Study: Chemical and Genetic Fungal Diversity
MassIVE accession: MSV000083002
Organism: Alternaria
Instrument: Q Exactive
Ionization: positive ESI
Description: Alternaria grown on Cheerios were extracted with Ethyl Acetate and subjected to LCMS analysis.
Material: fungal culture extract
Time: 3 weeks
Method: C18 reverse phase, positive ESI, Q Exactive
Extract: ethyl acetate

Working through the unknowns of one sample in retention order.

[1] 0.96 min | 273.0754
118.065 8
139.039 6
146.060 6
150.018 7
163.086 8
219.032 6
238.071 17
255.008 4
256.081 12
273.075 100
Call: Ion formula probably C15H13O5+. A better scan would help confirm this.

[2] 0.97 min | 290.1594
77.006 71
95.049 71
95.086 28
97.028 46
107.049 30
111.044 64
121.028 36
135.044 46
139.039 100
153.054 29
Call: Ion C13H24NO6+, likely [M+NH4]+ of C13H20O6; structure open. A better scan would help confirm this.
Peak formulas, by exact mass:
- 95.049 C6H7O+
- 95.086 C7H11+
- 97.028 C5H5O2+
- 107.049 C7H7O+
- 111.044 C6H7O2+
- 121.028 C7H5O2+
- 135.044 C8H7O2+
- 139.039 C7H7O3+
- 153.054 C8H9O3+

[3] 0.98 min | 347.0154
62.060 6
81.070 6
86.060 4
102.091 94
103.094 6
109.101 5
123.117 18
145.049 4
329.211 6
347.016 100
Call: By mass alone: 123.117 C9H15+, 102.091 C5H12NO+, 81.070 C6H9+, 62.060 C2H8NO+.

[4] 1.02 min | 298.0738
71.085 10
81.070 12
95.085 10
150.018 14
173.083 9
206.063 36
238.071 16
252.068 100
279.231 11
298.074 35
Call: Ion C13H16NO5S+, likely [M+H]+ of C13H15NO5S; structure open.
Peak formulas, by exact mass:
- 71.085 C5H11+
- 81.070 C6H9+
- 95.085 C7H11+
- 150.018 C7H4NO3+
- 206.063 C11H12NOS+ loss of C2H4O4
- 238.071 C11H12NO5+ loss of C2H4S
- 252.068 C12H14NO3S+ loss of CH2O2
- 298.074 precursor

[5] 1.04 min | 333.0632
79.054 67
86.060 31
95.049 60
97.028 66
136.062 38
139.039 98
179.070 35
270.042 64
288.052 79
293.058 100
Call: By mass alone: 139.039 C7H7O3+, 97.028 C5H5O2+, 95.049 C6H7O+, 86.060 C4H8NO+, 79.054 C6H7+.

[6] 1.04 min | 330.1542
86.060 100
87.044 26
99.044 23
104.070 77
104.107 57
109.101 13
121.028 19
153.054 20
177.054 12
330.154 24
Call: Ion formula probably C15H24NO7+.
Peak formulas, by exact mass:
- 86.060 C4H8NO+
- 87.044 C4H7O2+
- 99.044 C5H7O2+
- 104.070 C4H10NO2+
- 104.107 C5H14NO+
- 109.101 C8H13+
- 121.028 C7H5O2+
- 153.054 C8H9O3+
- 177.054 C10H9O3+
- 330.154 precursor

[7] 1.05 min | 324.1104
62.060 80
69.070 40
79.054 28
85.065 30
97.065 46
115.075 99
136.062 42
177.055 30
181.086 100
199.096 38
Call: Candidate ion formulas, none certain: C12H22NO7S+ 0.79. Under C12H22NO7S+: assigned ions: 199.096 C10H15O4+, 181.086 C10H13O3+, 177.055 C10H9O3+, 115.075 C6H11O2+, 97.065 C6H9O+, 85.065 C5H9O+, 79.054 C6H7+, 69.070 C5H9+, 62.060 C2H8NO+.

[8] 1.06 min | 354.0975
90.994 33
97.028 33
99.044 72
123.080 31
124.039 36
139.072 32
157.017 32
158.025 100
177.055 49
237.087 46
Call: By mass alone: 124.039 C6H6NO2+, 123.080 C8H11O+, 99.044 C5H7O2+, 97.028 C5H5O2+.
